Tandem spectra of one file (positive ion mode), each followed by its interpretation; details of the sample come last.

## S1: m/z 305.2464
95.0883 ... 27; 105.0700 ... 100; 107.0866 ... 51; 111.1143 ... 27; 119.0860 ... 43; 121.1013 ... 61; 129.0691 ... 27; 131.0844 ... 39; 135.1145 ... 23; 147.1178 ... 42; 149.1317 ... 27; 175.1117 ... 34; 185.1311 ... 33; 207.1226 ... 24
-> Ion formula C20H33O2+; adduct and structure open. Retention 8.2 min.

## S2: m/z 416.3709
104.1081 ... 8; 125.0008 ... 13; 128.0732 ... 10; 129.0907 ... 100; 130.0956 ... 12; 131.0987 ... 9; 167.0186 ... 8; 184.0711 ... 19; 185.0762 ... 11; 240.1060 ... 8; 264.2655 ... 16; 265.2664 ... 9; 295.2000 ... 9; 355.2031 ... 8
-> Ion formula probably C24H50NO4+. Likely class: Fatty Acyls. Estimated probability 0.87. Retention 7.7 min.
Structure candidates for C24H46O4 [M+NH4]+, most likely first: Dilauroyl peroxide, CCCCCCCCCCCC(=O)OOC(=O)CCCCCCCCCCC (46%) | something else (54%)
Annotated peaks: 129.0907 C7H13O2+

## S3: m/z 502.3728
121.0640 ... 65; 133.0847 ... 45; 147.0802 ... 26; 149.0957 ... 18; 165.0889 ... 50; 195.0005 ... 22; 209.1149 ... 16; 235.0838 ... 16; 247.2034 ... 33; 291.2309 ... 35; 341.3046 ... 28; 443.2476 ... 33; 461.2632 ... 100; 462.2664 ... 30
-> Ion formula probably C27H52NO7+. This scan alone may not settle the call. Some main peaks are unassigned, so the spectrum may be mixed. Retention 7.3 min.

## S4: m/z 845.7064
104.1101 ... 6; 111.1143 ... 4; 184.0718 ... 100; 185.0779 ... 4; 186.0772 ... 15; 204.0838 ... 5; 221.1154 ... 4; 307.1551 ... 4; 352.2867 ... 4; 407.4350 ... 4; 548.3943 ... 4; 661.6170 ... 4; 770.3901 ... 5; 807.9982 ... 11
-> Ion formula probably C48H98N2O7P+. Likely class: Glycerophospholipids. Estimated probability 0.81. Retention 7.7 min.
Annotated peaks: 661.6170 C42H81N2O3+ | 407.4350 C27H55N2+

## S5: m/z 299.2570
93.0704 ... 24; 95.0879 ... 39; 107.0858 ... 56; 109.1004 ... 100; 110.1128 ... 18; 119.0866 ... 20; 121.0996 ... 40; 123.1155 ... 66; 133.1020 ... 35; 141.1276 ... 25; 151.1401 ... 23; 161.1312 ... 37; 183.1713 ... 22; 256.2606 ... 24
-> Ion formula C18H35O3+; adduct and structure open. Retention 7.6 min.

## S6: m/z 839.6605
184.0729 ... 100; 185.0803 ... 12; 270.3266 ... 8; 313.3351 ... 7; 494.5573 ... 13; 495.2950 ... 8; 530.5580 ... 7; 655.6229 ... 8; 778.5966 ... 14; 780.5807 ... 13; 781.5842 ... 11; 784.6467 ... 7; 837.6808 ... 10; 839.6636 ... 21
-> Probably PC O-40:5, C48H88NO7P, as [M+NH4]+. Estimated probability 0.75. Retention 9.3 min.
Annotated peaks: 839.6636 C48H92N2O7P+ (precursor) | 781.5842 C44H82N2O7P+ | 778.5966 C45H83N2O6P+• | 185.0803 C9H13O4+

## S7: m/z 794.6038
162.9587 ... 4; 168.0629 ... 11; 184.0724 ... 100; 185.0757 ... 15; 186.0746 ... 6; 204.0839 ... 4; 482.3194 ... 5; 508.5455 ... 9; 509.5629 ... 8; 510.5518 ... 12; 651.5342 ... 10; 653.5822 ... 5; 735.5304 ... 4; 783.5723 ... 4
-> Probably PC O-38:5, C46H84NO7P, as [M+H]+. Estimated probability 0.80. Retention 8.9 min.
Annotated peaks: 653.5822 C44H77O3+ | 509.5629 C35H73O+ | 508.5455 C34H70NO+ | 482.3194 C23H49NO7P+

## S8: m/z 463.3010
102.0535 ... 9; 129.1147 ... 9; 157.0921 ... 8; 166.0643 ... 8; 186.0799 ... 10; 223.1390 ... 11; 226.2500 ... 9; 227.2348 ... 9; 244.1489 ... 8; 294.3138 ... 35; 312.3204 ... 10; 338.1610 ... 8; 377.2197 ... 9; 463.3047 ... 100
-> Ion formula probably C25H44NaO6+. This ion alone may not settle the call. Retention 7.2 min.

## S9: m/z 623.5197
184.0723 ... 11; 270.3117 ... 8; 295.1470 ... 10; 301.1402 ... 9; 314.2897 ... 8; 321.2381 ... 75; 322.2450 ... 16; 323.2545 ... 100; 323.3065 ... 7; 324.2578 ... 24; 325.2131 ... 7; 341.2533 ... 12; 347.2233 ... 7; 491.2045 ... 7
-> Ion formula probably C36H72NaO6+. This scan alone may not settle the call. Estimated probability 0.88. Retention 7.4 min.
Annotated peaks: 323.2545 C18H36NaO3+ | 321.2381 C18H34NaO3+

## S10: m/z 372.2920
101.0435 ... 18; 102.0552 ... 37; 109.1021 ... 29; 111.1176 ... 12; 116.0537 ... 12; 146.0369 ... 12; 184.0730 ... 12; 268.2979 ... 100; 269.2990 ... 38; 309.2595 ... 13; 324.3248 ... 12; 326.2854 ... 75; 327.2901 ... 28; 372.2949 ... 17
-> Small ions: 111.1176 C8H15+, 102.0552 C4H8NO2+. Retention 7.9 min.

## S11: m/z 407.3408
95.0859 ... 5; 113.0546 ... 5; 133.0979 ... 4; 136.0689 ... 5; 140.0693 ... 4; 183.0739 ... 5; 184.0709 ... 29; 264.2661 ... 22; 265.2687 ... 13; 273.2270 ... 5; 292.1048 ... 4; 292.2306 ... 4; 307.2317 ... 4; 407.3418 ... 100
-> Small ions: 95.0859 C7H11+. Retention 8.3 min.

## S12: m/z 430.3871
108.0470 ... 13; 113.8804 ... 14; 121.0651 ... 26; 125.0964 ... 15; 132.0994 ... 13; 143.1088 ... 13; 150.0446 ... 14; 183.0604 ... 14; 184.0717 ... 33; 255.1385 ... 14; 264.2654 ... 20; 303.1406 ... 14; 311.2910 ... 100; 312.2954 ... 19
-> Small ions: 125.0964 C8H13O+, 121.0651 C8H9O+. Retention 7.7 min.

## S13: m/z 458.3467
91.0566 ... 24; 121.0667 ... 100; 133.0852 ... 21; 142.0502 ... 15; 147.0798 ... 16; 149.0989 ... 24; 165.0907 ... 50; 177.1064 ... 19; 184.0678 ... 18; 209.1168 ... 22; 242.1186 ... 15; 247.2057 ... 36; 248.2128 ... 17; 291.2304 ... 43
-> Ion formula probably C25H48NO6+. This scan alone may not settle the call. Some main peaks are unassigned, so the spectrum may be mixed. Retention 7.3 min.

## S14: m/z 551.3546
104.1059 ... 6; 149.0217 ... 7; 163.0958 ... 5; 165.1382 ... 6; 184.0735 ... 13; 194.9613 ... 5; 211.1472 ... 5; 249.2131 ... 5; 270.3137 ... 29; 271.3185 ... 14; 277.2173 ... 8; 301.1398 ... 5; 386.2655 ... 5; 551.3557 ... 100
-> Small ions: 165.1382 C10H17N2+, 104.1059 C5H14NO+. Possible markers: 104.1059 (choline). Retention 7.2 min.

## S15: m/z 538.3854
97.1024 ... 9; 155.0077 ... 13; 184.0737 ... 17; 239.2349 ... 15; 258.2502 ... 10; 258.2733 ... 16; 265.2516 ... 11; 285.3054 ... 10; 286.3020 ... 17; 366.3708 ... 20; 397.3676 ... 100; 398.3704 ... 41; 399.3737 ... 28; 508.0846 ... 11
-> Ion formula probably C27H57NO7P+. Likely class: Glycerophospholipids. Estimated probability 0.75. Retention 8.4 min.
Annotated peaks: 397.3676 C25H49O3+ | 366.3708 C24H48NO+ | 265.2516 C18H33O+ | 239.2349 C16H31O+

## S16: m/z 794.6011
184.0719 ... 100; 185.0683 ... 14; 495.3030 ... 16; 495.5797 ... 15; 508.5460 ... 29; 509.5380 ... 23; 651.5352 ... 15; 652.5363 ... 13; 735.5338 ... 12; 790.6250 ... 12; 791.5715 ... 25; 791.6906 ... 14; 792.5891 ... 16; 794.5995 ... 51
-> Probably PC O-38:5, C46H84NO7P, as [M+H]+. Estimated probability 0.75. Retention 9.2 min.
Annotated peaks: 794.5995 C46H85NO7P+ (precursor) | 735.5338 C43H76O7P+ | 651.5352 C43H71O4+ | 508.5460 C34H70NO+ | 185.0683 C8H11NO4+•

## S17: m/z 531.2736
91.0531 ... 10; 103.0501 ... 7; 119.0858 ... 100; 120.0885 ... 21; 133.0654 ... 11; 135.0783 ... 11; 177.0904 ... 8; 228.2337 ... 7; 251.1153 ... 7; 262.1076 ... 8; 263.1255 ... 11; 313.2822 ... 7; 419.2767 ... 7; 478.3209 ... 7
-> Small ions: 119.0858 C9H11+. Retention 8.3 min.

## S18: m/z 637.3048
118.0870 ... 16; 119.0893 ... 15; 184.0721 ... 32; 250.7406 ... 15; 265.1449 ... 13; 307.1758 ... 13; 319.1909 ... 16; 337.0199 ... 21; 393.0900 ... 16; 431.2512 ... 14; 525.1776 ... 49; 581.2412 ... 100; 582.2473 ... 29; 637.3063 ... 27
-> Neutral losses: C4H8 to 581.2412. Retention 8.3 min.

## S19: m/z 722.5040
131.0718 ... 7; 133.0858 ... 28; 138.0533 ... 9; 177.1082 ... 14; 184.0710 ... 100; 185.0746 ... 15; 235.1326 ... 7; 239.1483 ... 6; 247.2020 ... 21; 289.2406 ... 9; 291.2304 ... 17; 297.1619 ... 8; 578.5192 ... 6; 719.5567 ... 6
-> Ion formula probably C41H73NO7P+. This scan alone may not settle the call. Retention 7.2 min.

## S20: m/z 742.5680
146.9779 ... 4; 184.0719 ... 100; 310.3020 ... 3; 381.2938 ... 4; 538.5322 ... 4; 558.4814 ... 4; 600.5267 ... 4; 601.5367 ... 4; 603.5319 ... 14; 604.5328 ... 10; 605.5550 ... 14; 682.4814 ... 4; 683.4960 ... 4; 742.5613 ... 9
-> Ion C42H81NO7P+, likely [M+H]+ of C42H80NO7P; structure open. This scan alone may not settle the call. Estimated probability 0.80. Retention 8.8 min.
Annotated peaks: 603.5319 C39H71O4+ | 538.5322 C38H68N+

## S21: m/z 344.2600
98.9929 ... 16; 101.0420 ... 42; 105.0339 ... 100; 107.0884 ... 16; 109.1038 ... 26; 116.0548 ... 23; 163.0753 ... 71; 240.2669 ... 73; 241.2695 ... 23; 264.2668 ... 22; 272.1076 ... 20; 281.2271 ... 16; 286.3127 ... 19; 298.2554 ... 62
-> Neutral losses: CH2O2 to 298.2554. Ranked ion formulas (unconfirmed): C19H38NO2S+ (score 0.32, explains 55%). Retention 7.1 min.

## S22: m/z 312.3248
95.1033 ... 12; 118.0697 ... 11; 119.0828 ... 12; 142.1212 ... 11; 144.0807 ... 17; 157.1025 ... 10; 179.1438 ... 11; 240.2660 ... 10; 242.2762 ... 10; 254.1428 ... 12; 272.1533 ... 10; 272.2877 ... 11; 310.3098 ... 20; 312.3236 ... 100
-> Ion formula probably C20H42NO+. Retention 9.1 min.

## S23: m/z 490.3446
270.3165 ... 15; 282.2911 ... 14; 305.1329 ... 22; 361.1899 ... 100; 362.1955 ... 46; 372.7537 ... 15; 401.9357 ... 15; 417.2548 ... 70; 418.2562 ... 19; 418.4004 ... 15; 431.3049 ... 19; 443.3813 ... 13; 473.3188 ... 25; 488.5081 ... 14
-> Neutral losses: NH3 to 473.3188. Retention 9.3 min.

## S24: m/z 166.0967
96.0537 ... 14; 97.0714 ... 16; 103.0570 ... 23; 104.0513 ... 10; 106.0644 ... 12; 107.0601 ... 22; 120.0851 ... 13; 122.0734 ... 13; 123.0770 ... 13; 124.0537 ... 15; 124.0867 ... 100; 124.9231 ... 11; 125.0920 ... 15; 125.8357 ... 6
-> Ion C8H12N3O+, likely [M+H]+ of C8H11N3O; structure open. Retention 8.9 min.

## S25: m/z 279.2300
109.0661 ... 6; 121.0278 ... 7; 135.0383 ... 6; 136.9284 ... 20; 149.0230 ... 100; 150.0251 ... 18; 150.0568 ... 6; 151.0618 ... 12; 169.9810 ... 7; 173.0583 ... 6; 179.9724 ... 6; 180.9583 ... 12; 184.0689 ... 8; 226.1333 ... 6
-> Ion formula probably C18H31O2+. Some main peaks are unassigned, so the spectrum may be mixed. Retention 7.3 min.

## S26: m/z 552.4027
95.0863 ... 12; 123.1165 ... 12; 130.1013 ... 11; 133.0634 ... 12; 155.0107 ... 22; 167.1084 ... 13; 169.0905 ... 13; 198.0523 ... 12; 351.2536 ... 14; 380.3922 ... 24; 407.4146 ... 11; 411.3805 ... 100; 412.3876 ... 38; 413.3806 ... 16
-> Ion formula probably C28H59NO7P+. This scan alone may not settle the call. Estimated probability 0.75. Retention 8.8 min.
Annotated peaks: 411.3805 C26H51O3+ | 198.0523 C5H13NO5P+ | 155.0107 C3H8O5P+ | 133.0634 C9H9O+ | 123.1165 C9H15+ | 95.0863 C7H11+

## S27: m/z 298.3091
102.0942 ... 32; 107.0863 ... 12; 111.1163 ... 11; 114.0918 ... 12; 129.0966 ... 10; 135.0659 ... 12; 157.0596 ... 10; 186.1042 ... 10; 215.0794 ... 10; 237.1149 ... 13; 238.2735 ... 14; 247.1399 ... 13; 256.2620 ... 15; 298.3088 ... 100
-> Ion formula probably C19H40NO+. Retention 9.0 min.

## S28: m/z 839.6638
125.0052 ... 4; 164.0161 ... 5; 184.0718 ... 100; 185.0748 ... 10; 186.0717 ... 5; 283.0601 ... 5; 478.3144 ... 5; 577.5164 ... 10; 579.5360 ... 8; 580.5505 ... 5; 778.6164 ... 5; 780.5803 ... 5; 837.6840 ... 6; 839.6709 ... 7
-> A weak lead: PC O-40:5, C48H88NO7P, [M+NH4]+. This scan alone may not settle the call. Estimated probability 0.57. Retention 8.5 min.

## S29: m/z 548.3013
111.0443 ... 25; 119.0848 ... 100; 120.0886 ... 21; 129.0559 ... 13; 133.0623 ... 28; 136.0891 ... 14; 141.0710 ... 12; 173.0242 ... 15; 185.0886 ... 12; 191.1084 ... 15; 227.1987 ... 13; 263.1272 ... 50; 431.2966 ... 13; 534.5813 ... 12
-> Small ions: 119.0848 C9H11+, 111.0443 C6H7O2+. Retention 8.3 min.

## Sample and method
Organism: Homo sapiens
MS platform: maXis
Dose: pH 8
Material: cystic fibrosis sputum
Clinical group: cystic fibrosis
Treatment: culture in medium at set pH
Dataset: WinCF pH Experiment Dec 2015
Keywords: Cystic Fibrosis
